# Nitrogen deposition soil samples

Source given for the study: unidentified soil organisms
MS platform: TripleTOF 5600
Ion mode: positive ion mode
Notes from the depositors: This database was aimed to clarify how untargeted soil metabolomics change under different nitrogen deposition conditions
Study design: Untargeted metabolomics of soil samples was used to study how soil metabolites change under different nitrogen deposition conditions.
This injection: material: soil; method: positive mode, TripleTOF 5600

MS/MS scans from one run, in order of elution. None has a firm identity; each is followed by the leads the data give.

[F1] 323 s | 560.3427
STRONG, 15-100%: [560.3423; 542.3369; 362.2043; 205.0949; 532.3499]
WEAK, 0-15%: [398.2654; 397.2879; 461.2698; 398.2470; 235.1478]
Losses from the precursor: CO to 532.3499. Formula: undetermined. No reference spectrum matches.

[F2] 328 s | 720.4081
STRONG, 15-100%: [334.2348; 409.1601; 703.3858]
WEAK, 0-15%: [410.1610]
Losses from the precursor: NH3 to 703.3858. Tentative formulas, best first: C40H59NNaO9+, score 0.12. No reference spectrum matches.

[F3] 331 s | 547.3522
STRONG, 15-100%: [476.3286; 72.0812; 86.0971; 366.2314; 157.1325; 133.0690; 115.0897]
Low-mass fragments fit 86.0971 C5H12N+, 72.0812 C4H10N+. Commonly read as 86.0971 (leucine or isoleucine immonium), though other structures fit. Formula: undetermined. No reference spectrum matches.

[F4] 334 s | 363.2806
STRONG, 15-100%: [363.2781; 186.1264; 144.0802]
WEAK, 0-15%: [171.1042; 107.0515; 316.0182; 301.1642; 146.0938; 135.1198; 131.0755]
Ion formula C25H35N2+; adduct and structure open. This scan alone may not settle the call.

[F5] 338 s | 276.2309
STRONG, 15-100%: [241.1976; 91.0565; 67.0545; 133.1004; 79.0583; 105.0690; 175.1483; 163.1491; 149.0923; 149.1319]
Low-mass fragments fit 67.0545 C5H7+. Formula: undetermined. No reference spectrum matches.

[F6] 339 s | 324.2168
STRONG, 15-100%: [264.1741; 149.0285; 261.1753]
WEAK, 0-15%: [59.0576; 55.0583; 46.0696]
Ion formula probably C18H30NO4+. Likely class: Benzene and substituted derivatives. (p = 0.74).
Peak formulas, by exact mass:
  264.1741 C16H24O3+•

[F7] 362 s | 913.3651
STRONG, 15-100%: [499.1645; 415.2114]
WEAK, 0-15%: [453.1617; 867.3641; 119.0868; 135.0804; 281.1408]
Losses from the precursor: CH2O2 to 867.3641. Low-mass fragments fit 119.0868 C9H11+. Formula: undetermined. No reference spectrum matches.

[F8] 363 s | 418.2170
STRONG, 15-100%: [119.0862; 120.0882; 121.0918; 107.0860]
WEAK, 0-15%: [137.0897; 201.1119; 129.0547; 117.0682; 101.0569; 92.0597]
Low-mass fragments fit 119.0862 C9H11+, 107.0860 C8H11+. Formula: undetermined. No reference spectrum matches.

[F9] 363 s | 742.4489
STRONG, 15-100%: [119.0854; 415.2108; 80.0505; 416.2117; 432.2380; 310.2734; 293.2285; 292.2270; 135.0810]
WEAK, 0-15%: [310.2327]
Low-mass fragments fit 119.0854 C9H11+, 80.0505 C5H6N+. Formula: undetermined. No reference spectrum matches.

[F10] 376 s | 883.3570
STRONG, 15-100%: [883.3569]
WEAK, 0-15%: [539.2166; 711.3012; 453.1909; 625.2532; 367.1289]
Ion formula probably C40H60NaO20+. This ion alone may not settle the call. (p = 0.79)

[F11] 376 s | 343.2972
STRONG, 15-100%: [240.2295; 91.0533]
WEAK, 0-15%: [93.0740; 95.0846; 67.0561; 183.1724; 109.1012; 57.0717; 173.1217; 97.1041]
Ion formula C19H39N2O3+; adduct and structure open. This scan alone may not settle the call. Much of the strong signal is not assigned to this ion.

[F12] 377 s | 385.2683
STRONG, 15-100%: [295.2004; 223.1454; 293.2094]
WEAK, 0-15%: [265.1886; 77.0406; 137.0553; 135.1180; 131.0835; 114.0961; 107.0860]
Low-mass fragments fit 135.1180 C10H15+, 107.0860 C8H11+. Tentative formulas, best first: C20H37N2O5+, score 0.21. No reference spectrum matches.

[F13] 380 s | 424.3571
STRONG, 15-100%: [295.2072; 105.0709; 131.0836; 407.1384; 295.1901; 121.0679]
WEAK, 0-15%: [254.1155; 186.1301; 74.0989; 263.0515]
Low-mass fragments fit 105.0709 C8H9+. Tentative formulas, best first: C29H46NO+, score 0.39. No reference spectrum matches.

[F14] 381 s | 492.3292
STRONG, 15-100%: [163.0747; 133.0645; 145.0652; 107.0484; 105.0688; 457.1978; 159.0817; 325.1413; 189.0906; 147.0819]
Formula: undetermined. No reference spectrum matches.

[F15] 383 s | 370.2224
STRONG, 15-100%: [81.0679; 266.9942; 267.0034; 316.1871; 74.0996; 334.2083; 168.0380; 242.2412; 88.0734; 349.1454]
Formula: undetermined. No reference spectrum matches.

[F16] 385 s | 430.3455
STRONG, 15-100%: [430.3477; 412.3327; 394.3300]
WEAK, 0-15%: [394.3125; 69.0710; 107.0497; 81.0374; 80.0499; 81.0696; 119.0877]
Low-mass fragments fit 107.0497 C7H7O+, 69.0710 C5H9+. Tentative formulas, best first: C24H49NO3P+, score 0.13. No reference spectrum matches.

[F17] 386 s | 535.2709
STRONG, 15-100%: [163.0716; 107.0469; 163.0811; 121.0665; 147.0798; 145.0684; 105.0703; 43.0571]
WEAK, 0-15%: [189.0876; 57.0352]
Ion formula probably C32H39O7+. This ion alone may not settle the call. Much of the strong signal is not assigned to this ion.

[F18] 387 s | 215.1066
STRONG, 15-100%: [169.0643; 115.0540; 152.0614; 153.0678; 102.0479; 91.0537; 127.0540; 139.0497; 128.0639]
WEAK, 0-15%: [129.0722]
Ion C14H15O2+, likely [M+H]+ of C14H14O2; structure open. (p = 0.73).
Peak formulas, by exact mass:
  169.0643 C12H9O+ loss of C2H6O
  152.0614 C12H8+•
  127.0540 C10H7+ loss of C4H8O2
  115.0540 C9H7+ loss of C5H8O2
  91.0537 C7H7+ loss of C7H8O2

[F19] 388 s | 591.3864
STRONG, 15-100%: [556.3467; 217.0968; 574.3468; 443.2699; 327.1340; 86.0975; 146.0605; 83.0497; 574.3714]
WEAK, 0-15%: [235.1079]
Low-mass fragments fit 86.0975 C5H12N+, 83.0497 C5H7O+. Commonly read as 86.0975 (leucine or isoleucine immonium), though other structures fit. Formula: undetermined. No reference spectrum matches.

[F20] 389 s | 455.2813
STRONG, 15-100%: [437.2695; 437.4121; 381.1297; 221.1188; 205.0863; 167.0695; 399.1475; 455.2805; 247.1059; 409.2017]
Losses from the precursor: H2O to 437.2695. Formula: undetermined. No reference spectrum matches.

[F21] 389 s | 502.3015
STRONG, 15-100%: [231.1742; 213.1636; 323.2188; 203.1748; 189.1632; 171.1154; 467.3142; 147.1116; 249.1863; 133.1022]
Ion C25H44NO9+, likely [M+NH4]+ of C25H40O9; structure open. (p = 0.80).
Peak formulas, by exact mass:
  249.1863 C16H25O2+
  231.1742 C16H23O+
  213.1636 C16H21+
  189.1632 C14H21+
  133.1022 C10H13+

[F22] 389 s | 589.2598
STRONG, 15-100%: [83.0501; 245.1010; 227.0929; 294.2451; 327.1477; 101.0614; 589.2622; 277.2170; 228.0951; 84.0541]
Low-mass fragments fit 83.0501 C5H7O+. Formula: undetermined. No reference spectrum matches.

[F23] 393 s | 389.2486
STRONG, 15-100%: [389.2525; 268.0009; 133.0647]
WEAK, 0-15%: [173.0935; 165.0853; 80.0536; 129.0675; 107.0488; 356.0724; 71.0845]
Formula: undetermined. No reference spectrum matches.

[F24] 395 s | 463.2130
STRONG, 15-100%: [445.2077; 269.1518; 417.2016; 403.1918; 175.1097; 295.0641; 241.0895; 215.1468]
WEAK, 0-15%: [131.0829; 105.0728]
Ion formula probably C29H27N4O2+.

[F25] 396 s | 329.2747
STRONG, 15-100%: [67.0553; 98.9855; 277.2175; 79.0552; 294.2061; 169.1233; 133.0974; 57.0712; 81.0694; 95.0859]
Low-mass fragments fit 95.0859 C7H11+, 81.0694 C6H9+, 79.0552 C6H7+, 67.0553 C5H7+. Formula: undetermined. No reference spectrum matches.

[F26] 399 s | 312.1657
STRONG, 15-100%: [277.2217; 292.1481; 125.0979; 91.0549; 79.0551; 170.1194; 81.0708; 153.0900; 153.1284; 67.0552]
Ion formula probably C12H26NO8+. This spectrum alone may not be enough to confirm it. Much of the strong signal is not assigned to this ion.

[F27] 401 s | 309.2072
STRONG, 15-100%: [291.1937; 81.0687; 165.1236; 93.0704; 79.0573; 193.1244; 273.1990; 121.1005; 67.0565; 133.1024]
Ion formula probably C18H29O4+. This scan alone may not settle the call.

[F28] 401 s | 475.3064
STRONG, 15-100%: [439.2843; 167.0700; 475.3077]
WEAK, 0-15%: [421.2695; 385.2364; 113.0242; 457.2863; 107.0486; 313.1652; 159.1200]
Ion formula probably C28H43O6+. (p = 0.74).
Peak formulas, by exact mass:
  475.3077 C28H43O6+ (precursor)
  439.2843 C28H39O4+ loss of 2 H2O
  385.2364 C24H33O4+ loss of C4H10O2
  313.1652 C16H25O6+ loss of C12H18
  167.0700 C9H11O3+
  113.0242 C5H5O3+
  107.0486 C7H7O+

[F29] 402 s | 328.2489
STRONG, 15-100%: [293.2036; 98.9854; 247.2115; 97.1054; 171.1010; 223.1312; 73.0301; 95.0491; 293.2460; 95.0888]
Ion formula probably C18H34NO4+. Much of the strong signal is not assigned to this ion.

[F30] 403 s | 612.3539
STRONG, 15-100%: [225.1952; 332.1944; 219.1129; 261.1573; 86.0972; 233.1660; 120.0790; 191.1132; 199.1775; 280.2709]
Low-mass fragments fit 86.0972 C5H12N+. Commonly read as 86.0972 (leucine or isoleucine immonium), though other structures fit. Formula: undetermined. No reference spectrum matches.

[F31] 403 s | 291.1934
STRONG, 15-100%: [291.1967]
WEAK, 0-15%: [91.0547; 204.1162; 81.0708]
Ion formula probably C18H27O3+. This scan alone may not settle the call. (p = 0.83).
Peak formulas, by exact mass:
  291.1967 C18H27O3+ (precursor)
  204.1162 C13H16O2+•
  91.0547 C7H7+
  81.0708 C6H9+

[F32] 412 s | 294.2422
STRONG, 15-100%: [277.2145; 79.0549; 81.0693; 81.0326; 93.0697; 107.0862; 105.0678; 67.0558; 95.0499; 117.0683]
Ion formula C18H32NO2+; adduct and structure open. This ion alone may not settle the call.

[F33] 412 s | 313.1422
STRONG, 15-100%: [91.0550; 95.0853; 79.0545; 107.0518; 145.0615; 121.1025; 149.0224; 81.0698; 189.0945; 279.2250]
Ion formula probably C19H21O4+. (p = 0.61).
Peak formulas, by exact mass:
  149.0224 C8H5O3+ loss of C11H16O
  121.1025 C9H13+ loss of C10H8O4
  95.0853 C7H11+
  91.0550 C7H7+
  81.0698 C6H9+
  79.0545 C6H7+

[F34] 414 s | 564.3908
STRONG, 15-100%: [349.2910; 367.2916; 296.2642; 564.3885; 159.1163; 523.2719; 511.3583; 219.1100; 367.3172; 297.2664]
Ion formula probably C32H54NO7+. This scan alone may not settle the call.
